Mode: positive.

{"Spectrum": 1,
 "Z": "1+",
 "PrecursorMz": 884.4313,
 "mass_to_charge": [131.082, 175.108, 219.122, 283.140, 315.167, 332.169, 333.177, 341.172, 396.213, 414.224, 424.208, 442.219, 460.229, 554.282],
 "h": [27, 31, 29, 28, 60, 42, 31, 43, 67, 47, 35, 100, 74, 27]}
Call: Small ions: 131.082 C5H11N2O2+. Retention time: 4.2 min.

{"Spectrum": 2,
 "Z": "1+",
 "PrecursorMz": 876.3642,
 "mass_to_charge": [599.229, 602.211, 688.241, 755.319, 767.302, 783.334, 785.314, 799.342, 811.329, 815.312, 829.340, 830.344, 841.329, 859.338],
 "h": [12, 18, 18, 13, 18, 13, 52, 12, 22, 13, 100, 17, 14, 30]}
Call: Neutral losses: NH3 to 859.338, H2O + NH3 to 841.329. Retention time: 4.3 min.

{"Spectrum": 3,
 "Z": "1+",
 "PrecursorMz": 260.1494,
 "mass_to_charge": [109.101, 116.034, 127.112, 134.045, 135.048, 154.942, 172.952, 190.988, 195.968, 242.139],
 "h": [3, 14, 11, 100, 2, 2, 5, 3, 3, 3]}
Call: Tentatively Asp-C8:0, CCCCCCCC(=O)NC(CC(=O)O)C(=O)O or a related isomer (C12H21NO5, [M+H]+). Likely class: Carboxylic acids and derivatives. Retention time: 4.3 min.
Peak assignments: 116.034 C4H6NO3+ | 127.112 C8H15O+ | 134.045 C4H8NO4+
Candidates for C12H21NO5 [M+H]+, with the chance of each: Asp-C8:0, CCCCCCCC(=O)NC(CC(=O)O)C(=O)O, p=38% | not listed, p=62%

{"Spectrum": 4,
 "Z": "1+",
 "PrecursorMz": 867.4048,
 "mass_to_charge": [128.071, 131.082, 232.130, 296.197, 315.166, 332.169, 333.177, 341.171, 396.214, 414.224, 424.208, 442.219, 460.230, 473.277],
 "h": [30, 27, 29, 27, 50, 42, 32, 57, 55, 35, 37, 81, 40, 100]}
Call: Tentative composition C33H59N10O17+. Retention time: 4.3 min.
Peak assignments: 128.071 C6H10NO2+ | 131.082 C5H11N2O2+ | 232.130 C9H18N3O4+ | 296.197 C15H26N3O3+ | 333.177 C13H25N4O6+ | 341.171 C16H25N2O6+

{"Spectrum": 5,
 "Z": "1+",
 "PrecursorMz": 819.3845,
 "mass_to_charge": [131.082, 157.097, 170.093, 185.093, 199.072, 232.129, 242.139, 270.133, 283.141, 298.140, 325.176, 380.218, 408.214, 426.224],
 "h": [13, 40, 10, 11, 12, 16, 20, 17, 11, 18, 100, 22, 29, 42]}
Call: Small ions: 170.093 C7H12N3O2+, 157.097 C7H13N2O2+, 131.082 C5H11N2O2+. Retention time: 4.4 min.

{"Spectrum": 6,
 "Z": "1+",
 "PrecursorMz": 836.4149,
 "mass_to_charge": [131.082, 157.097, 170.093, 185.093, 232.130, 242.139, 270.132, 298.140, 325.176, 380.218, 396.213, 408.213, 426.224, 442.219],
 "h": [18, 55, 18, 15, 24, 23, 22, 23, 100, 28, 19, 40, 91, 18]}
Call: Small ions: 170.093 C7H12N3O2+, 157.097 C7H13N2O2+, 131.082 C5H11N2O2+. Retention time: 4.4 min.

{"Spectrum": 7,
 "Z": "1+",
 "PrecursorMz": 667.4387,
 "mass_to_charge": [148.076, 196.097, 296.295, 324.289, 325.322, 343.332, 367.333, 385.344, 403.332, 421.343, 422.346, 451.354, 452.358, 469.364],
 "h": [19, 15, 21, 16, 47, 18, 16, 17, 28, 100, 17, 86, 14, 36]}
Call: Neutral losses: C12H20O10 to 343.332. Retention time: 6.4 min.

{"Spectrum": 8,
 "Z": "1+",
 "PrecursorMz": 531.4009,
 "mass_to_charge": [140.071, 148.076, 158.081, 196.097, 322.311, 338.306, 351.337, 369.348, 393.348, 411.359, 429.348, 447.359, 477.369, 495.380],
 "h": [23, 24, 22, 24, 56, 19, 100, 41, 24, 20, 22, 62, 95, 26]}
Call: Tentative composition C28H55N2O7+. Retention time: 6.7 min.
Peak assignments: 140.071 C7H10NO2+ | 148.076 C9H10NO+ | 158.081 C7H12NO3+ | 196.097 C10H14NO3+ | 322.311 C21H40NO+ | 338.306 C21H40NO2+ | 351.337 C22H43N2O+ | 369.348 C22H45N2O2+ | 393.348 C24H45N2O2+ | 411.359 C24H47N2O3+ | 429.348 C27H45N2O2+ | 447.359 C27H47N2O3+ (CH8O4 lost) | 477.369 C28H49N2O4+ (3 H2O lost) | 495.380 C28H51N2O5+ (2 H2O lost)

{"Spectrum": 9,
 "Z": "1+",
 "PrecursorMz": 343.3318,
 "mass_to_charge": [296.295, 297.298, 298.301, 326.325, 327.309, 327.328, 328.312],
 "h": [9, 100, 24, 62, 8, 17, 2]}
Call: Ion formula C20H43N2O2+; adduct and structure open. A better scan would help confirm this. Some main peaks are unassigned, so the spectrum may be mixed. Retention time: 6.8 min.

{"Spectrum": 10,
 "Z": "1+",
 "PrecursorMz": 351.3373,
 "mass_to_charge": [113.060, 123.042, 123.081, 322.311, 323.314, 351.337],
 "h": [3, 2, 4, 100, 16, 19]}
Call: A weak lead: FA 19:2 amide of 1,3-diaminopropane, C22H42N2O, [M+H]+. Retention time: 6.9 min.
Peak assignments: 123.081 C8H11O+ | 322.311 C21H40NO+ (CH3N lost) | 351.337 precursor

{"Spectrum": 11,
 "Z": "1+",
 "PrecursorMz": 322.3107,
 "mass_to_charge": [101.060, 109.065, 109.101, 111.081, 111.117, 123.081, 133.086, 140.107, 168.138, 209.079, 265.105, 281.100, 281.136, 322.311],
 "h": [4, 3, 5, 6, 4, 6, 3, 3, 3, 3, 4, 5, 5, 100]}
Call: Tentative composition C21H40NO+. Retention time: 6.9 min.

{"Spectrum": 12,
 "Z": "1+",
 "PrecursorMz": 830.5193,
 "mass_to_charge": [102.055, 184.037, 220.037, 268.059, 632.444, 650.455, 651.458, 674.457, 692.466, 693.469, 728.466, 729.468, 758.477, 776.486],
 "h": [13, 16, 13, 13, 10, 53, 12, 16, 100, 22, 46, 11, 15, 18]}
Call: Neutral losses: C6H12O6 to 650.455. Small ions: 102.055 C4H8NO2+. Retention time: 8.1 min.

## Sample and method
Species: Paraburkholderia sp. GV052
MS platform: Q Exactive
Run details: medium: R2A; method: C18 reverse phase, positive mode, Q Exactive; strain: Paraburkholderia sp. GV052; extract: methanol-water (1:1); material: culture supernatant
Study: Populus trees 153 microbial isolates
Accession: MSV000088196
